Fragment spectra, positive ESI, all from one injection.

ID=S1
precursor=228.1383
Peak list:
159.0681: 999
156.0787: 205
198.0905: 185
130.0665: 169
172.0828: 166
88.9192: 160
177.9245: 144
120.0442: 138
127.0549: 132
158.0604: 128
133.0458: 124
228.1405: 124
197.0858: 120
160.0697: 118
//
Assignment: Likely formula C15H17NO ([M+H]+, ion C15H18NO+). Some main peaks are unassigned, so the spectrum may be mixed. Retention time: 4.7 min.

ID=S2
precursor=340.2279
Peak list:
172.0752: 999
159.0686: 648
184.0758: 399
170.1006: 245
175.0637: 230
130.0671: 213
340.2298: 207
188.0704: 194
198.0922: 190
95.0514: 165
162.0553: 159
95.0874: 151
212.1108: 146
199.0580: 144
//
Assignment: Candidate ion formulas, none certain: C22H30NO2+, score 0.77. If right, neutral C22H29NO2, [M+H]+. Assuming C22H30NO2+: peaks explained: 198.0922 C13H12NO+, 188.0704 C11H10NO2+, 184.0758 C12H10NO+, 172.0752 C11H10NO+, 162.0553 C9H8NO2+. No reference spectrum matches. Retention time: 6.9 min.

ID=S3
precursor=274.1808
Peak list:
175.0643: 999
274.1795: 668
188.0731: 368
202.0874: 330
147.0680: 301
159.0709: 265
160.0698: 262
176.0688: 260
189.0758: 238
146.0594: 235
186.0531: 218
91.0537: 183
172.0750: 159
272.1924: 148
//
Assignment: Likely formula C17H23NO2 ([M+H]+, ion C17H24NO2+). Retention time: 7.3 min.

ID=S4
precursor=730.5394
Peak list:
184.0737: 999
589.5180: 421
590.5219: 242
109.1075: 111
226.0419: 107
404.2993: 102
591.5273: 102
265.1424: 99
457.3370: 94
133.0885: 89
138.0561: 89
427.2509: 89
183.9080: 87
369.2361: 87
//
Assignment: Ion formula probably C40H77NO8P+. Likely class: Glycerophospholipids. Estimated probability 0.81. Retention time: 8.5 min.
Peak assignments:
590.5219: C34H73NO4P+ (loss of C6H4O4)
589.5180: C38H69O4+ (loss of C2H8NO4P)
265.1424: C15H21O4+
184.0737: C5H15NO4P+

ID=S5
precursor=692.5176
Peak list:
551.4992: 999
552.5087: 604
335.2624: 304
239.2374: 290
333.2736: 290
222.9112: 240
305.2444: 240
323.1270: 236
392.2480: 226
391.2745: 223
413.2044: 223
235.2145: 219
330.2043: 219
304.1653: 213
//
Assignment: Ion formula probably C37H75NO8P+. A better scan would help confirm this. Estimated probability 0.61. Retention time: 8.9 min.
Peak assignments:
551.4992: C35H67O4+ (loss of C2H8NO4P)
335.2624: C24H33N+•
304.1653: C14H27NO4P+
239.2374: C16H31O+

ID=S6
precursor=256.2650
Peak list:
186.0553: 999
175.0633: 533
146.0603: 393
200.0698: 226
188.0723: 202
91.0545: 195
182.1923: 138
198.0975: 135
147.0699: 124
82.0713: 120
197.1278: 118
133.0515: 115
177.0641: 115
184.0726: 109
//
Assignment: Ion formula probably C16H34NO+. May be an in-source fragment. Some main peaks are unassigned, so the spectrum may be mixed. Retention time: 9.5 min.

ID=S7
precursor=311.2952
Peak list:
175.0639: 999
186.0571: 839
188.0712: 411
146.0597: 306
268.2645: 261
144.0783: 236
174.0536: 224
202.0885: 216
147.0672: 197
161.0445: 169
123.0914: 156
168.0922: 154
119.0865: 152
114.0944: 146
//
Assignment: Ion formula probably C20H39O2+. Some main peaks are unassigned, so the spectrum may be mixed. Retention time: 9.8 min.

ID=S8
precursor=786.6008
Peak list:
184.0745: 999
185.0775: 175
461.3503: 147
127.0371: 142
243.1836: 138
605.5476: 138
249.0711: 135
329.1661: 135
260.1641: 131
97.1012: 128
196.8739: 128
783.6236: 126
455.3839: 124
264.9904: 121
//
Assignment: Ion formula probably C44H85NO8P+. Likely class: Glycerophospholipids. Estimated probability 0.78. Retention time: 11.0 min.
Peak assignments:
605.5476: C39H73O4+ (loss of C5H12NO4P)
461.3503: C28H47NO4+•
260.1641: C16H22NO2+
97.1012: C7H13+

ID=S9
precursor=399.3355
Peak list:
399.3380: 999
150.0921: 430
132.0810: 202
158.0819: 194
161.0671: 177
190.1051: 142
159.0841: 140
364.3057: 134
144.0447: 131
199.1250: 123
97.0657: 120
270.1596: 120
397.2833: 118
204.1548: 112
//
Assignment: By mass alone: 150.0921 C9H12NO+, 132.0810 C9H10N+, 97.0657 C6H9O+. No confident formula. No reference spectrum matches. Retention time: 11.2 min.

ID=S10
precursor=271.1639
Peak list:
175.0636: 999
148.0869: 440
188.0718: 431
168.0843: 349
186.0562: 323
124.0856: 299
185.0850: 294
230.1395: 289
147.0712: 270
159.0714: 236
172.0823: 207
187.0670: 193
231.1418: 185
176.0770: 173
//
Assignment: No confident formula. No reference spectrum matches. Retention time: 11.6 min.

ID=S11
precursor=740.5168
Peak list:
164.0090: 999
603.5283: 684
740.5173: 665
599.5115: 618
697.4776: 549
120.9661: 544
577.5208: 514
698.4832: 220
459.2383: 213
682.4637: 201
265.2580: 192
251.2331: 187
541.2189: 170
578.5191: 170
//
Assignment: A weak lead: PE 34:1, C39H76NO8P, [M+Na]+. A better scan would help confirm this. Estimated probability 0.64. Retention time: 13.2 min.
Peak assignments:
740.5173: C39H76NNaO8P+ precursor
697.4776: C37H71NaO8P+ (loss of C2H5N)
603.5283: C37H72NaO4+ (loss of C2H4NO4P)
577.5208: C37H69O4+ (loss of C2H7NNaO4P)
251.2331: C15H32NaO+
164.0090: C2H8NNaO4P+

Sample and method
Organism or sample type: Pseudomonas aeruginosa
MS platform: maXis
Study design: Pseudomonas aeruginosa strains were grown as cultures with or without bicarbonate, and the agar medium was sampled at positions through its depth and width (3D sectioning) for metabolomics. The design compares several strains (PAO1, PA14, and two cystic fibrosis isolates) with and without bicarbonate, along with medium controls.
Treatment: no bicarbonate (control)
Strain: PAO1
Study: Bicarbonate and Pseudomonas 3D
Keywords: 3D Microbial culture
